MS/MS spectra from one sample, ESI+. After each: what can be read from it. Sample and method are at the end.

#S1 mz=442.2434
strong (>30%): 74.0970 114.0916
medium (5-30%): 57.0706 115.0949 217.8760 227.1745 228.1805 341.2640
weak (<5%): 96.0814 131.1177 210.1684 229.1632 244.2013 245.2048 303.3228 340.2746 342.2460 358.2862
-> Small ions: 114.0916 C6H12NO+, 74.0970 C4H12N+. Retention time: 277 s.

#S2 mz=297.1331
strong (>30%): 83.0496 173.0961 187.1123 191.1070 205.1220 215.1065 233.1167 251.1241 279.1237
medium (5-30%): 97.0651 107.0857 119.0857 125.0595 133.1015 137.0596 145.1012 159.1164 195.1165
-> Likely formula C15H20O6 ([M+H]+, ion C15H21O6+). Retention time: 278 s.
Peak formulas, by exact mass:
279.1237 C15H19O5+
215.1065 C14H15O2+
205.1220 C13H17O2+
191.1070 C12H15O2+
187.1123 C13H15O+
173.0961 C12H13O+
159.1164 C12H15+
145.1012 C11H13+
137.0596 C8H9O2+
133.1015 C10H13+
125.0595 C7H9O2+
119.0857 C9H11+
107.0857 C8H11+
97.0651 C6H9O+
83.0496 C5H7O+

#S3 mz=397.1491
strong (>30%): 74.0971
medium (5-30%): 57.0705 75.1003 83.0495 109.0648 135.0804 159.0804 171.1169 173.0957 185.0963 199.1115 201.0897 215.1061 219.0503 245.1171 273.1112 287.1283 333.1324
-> Likely formula C19H24O9 ([M+H]+, ion C19H25O9+). Retention time: 279 s.
Peak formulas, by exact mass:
287.1283 C17H19O4+
245.1171 C15H17O3+
219.0503 C8H11O7+
199.1115 C14H15O+
185.0963 C13H13O+
173.0957 C12H13O+
171.1169 C13H15+
159.0804 C11H11O+
135.0804 C9H11O+
109.0648 C7H9O+
83.0495 C5H7O+
57.0705 C4H9+

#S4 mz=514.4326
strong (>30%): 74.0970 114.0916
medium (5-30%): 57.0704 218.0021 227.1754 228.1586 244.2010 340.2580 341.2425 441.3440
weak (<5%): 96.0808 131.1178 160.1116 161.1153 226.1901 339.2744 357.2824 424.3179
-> Small ions: 114.0916 C6H12NO+, 74.0970 C4H12N+, 57.0704 C4H9+. Retention time: 279 s.

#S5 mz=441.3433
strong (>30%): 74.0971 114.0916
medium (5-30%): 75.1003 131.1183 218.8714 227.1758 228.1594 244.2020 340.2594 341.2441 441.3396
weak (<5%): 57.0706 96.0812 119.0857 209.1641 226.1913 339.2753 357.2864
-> Tentative composition C23H45N4O4+. Retention time: 279 s.
Peak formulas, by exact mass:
441.3396 C23H45N4O4+ precursor
341.2441 C18H33N2O4+
340.2594 C18H34N3O3+
339.2753 C18H35N4O2+
244.2020 C12H26N3O2+
228.1594 C12H22NO3+
227.1758 C12H23N2O2+
226.1913 C12H24N3O+
131.1183 C6H15N2O+
114.0916 C6H12NO+
74.0971 C4H12N+

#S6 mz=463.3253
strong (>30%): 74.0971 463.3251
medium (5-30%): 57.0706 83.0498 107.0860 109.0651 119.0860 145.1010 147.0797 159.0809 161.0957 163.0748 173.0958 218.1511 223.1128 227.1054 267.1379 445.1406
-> Small ions: 119.0860 C9H11+, 109.0651 C7H9O+, 107.0860 C8H11+, 83.0498 C5H7O+, 74.0971 C4H12N+. Retention time: 280 s.

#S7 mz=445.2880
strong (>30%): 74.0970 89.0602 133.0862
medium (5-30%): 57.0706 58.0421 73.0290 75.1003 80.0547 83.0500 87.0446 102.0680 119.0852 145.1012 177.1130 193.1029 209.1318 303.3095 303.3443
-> Small ions: 145.1012 C11H13+, 133.0862 C6H13O3+, 89.0602 C4H9O2+, 87.0446 C4H7O2+, 74.0970 C4H12N+, 73.0290 C3H5O2+. Commonly read as 133.0862 (polyethylene glycol unit), 89.0602 (polyethylene glycol unit), though other structures fit. Retention time: 280 s.

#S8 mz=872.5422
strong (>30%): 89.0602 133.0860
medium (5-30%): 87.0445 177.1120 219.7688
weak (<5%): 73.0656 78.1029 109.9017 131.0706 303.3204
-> Likely OCCOCCOCCOCCOCCOCCOCCOCCOCCOCCOCCOCCOCCOCCOCCOCCOCCOCCOCCO (C38H78O20, [M+NH4]+). Likely class: Organooxygen compounds. Retention time: 280 s.
Peak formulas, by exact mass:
177.1120 C8H17O4+ from *CCOCCOCCOCCO
133.0860 C6H13O3+ from *CCOCCOCCO
131.0706 C6H11O3+
89.0602 C4H9O2+ from *CCOCCO
87.0445 C4H7O2+
73.0656 C4H9O+
Possible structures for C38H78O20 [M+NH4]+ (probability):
OCCOCCOCCOCCOCCOCCOCCOCCOCCOCCOCCOCCOCCOCCOCCOCCOCCOCCOCCO, p=0.72
other, p=0.28

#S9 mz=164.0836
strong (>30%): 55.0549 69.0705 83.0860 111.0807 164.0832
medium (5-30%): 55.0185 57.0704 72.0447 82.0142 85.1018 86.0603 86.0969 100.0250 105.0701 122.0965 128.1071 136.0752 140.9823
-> Neutral losses: HCl to 128.1071. Small ions: 128.1071 C7H14NO+, 111.0807 C7H11O+, 105.0701 C8H9+, 86.0969 C5H12N+, 86.0603 C4H8NO+, 85.1018 C6H13+, 83.0860 C6H11+, 72.0447 C3H6NO+, 69.0705 C5H9+, 57.0704 C4H9+. Commonly read as 86.0969 (leucine or isoleucine immonium), though other structures fit. Retention time: 280 s.

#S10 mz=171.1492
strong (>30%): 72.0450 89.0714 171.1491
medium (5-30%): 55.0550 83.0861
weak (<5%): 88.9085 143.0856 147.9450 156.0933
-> Likely formula C9H18N2O ([M+H]+, ion C9H19N2O+). Retention time: 282 s.
Peak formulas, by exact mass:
171.1491 C9H19N2O+ precursor
89.0714 C3H9N2O+
83.0861 C6H11+
72.0450 C3H6NO+
55.0550 C4H7+
Possible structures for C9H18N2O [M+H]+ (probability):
3-Cyclohexyl-1,1-dimethylurea, CN(C)C(=O)NC1CCCCC1, p=0.14
other, p=0.86

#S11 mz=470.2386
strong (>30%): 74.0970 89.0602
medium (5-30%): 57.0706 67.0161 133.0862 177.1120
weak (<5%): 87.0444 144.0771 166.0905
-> Small ions: 133.0862 C6H13O3+, 89.0602 C4H9O2+, 74.0970 C4H12N+. Commonly read as 133.0862 (polyethylene glycol unit), 89.0602 (polyethylene glycol unit), though other structures fit. Retention time: 284 s.

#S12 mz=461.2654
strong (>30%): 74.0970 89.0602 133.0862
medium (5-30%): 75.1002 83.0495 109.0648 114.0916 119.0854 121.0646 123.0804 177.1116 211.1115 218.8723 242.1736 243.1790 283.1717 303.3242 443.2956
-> Small ions: 133.0862 C6H13O3+, 123.0804 C8H11O+, 121.0646 C8H9O+, 119.0854 C9H11+, 114.0916 C6H12NO+, 109.0648 C7H9O+, 89.0602 C4H9O2+, 83.0495 C5H7O+, 74.0970 C4H12N+. Commonly read as 133.0862 (polyethylene glycol unit), 89.0602 (polyethylene glycol unit), though other structures fit. Retention time: 285 s.

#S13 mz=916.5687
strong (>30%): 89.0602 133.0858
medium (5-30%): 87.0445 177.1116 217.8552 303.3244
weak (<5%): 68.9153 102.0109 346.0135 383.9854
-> Likely OCCOCCOCCOCCOCCOCCOCCOCCOCCOCCOCCOCCOCCOCCOCCOCCOCCOCCOCCOCCO (C40H82O21, [M+NH4]+). Likely class: Organooxygen compounds. Retention time: 286 s.
Peak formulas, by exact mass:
177.1116 C8H17O4+ from *CCOCCOCCOCCO
133.0858 C6H13O3+ from *CCOCCOCCO
89.0602 C4H9O2+ from *CCOCCO
87.0445 C4H7O2+
Possible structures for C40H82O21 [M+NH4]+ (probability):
OCCOCCOCCOCCOCCOCCOCCOCCOCCOCCOCCOCCOCCOCCOCCOCCOCCOCCOCCOCCO, p=0.75
other, p=0.25

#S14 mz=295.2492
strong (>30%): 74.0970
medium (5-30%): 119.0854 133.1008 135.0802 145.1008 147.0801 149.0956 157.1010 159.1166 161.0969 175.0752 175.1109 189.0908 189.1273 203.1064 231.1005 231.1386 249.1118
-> Small ions: 74.0970 C4H12N+. Retention time: 286 s.

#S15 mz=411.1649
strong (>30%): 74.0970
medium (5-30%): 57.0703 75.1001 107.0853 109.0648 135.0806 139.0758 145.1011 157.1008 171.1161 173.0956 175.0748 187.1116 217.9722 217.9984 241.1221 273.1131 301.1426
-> Likely formula C20H26O9 ([M+H]+, ion C20H27O9+). Retention time: 287 s.
Peak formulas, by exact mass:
273.1131 C16H17O4+
241.1221 C16H17O2+
187.1116 C13H15O+
175.0748 C11H11O2+
173.0956 C12H13O+
157.1008 C12H13+
145.1011 C11H13+
139.0758 C8H11O2+
135.0806 C9H11O+
109.0648 C7H9O+
107.0853 C8H11+
57.0703 C4H9+

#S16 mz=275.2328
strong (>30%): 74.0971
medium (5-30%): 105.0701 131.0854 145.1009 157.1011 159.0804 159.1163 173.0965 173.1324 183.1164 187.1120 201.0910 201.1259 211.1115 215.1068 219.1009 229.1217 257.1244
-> Small ions: 74.0971 C4H12N+. Retention time: 290 s.

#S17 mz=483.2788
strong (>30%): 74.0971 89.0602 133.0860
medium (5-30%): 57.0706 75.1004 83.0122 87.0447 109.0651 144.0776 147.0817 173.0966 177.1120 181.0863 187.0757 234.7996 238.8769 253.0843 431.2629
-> Small ions: 133.0860 C6H13O3+, 109.0651 C7H9O+, 89.0602 C4H9O2+, 87.0447 C4H7O2+. Commonly read as 133.0860 (polyethylene glycol unit), 89.0602 (polyethylene glycol unit), though other structures fit. Retention time: 290 s.

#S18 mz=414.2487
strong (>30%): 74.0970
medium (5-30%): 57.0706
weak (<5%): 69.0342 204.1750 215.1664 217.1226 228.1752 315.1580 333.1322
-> Tentative composition C21H36NO7+. Another ion of the same compound would help confirm this. Retention time: 294 s.
Peak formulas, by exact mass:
204.1750 C14H22N+
74.0970 C4H12N+
57.0706 C4H9+

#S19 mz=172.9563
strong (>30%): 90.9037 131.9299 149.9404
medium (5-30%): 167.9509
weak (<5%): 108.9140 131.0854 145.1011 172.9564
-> Reads as inorganic or metal-containing ion. Retention time: 294 s.

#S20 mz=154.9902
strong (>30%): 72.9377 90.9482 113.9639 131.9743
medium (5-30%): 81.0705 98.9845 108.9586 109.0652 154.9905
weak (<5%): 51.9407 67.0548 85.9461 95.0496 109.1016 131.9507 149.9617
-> Reads as inorganic or metal-containing ion. Retention time: 295 s.

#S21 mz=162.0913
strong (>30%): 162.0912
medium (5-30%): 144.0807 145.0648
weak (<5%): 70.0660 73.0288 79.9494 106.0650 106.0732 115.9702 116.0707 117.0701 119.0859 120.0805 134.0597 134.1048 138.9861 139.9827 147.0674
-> Likely formula C10H11NO ([M+H]+, ion C10H12NO+). Retention time: 296 s.
Peak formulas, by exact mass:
162.0912 C10H12NO+ precursor
145.0648 C10H9O+
144.0807 C10H10N+
134.0597 C8H8NO+
120.0805 C8H10N+
119.0859 C9H11+
117.0701 C9H9+
106.0650 C7H8N+
70.0660 C4H8N+

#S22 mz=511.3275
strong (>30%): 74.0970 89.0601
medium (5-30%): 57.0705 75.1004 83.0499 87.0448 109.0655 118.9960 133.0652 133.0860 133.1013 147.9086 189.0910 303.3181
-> Small ions: 133.1013 C10H13+, 133.0860 C6H13O3+, 109.0655 C7H9O+, 89.0601 C4H9O2+, 74.0970 C4H12N+, 57.0705 C4H9+. Commonly read as 89.0601 (polyethylene glycol unit), though other structures fit. Retention time: 297 s.

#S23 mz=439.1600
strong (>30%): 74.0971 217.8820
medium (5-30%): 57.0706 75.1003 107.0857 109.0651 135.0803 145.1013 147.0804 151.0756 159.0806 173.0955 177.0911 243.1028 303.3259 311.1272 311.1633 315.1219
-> Tentative composition C21H27O10+. A better scan would help confirm this. Much of the strong signal is not assigned to this ion. Retention time: 298 s.

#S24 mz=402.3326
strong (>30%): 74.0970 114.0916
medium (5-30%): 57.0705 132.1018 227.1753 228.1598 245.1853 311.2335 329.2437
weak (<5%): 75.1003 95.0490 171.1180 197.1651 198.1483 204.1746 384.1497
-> Tentative composition C21H44N3O4+. Retention time: 299 s.
Peak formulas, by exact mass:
329.2437 C17H33N2O4+
228.1598 C12H22NO3+
227.1753 C12H23N2O2+
132.1018 C6H14NO2+
114.0916 C6H12NO+
74.0970 C4H12N+
57.0705 C4H9+

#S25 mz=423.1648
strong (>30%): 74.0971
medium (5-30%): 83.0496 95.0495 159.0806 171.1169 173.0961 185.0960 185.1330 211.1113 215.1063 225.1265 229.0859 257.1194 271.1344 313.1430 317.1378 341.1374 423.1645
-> Likely formula C21H26O9 ([M+H]+, ion C21H27O9+). Retention time: 300 s.
Peak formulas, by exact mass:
423.1645 C21H27O9+ precursor
271.1344 C17H19O3+
229.0859 C14H13O3+
215.1063 C14H15O2+
211.1113 C15H15O+
185.1330 C14H17+
185.0960 C13H13O+
173.0961 C12H13O+
171.1169 C13H15+
159.0806 C11H11O+
95.0495 C6H7O+
83.0496 C5H7O+

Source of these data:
Source given for the study: environmental samples
MS platform: Q Exactive
Run details: material: seawater dissolved organic matter (PPL extract); setting: shipboard incubation experiment; method: LC-MS/MS positive mode, Q Exactive
Study: LC-MS/MS based (pos mode) non-targeted Metabolomics from PPL solid-extracted DOM from EXPORTS ReRun
Accession: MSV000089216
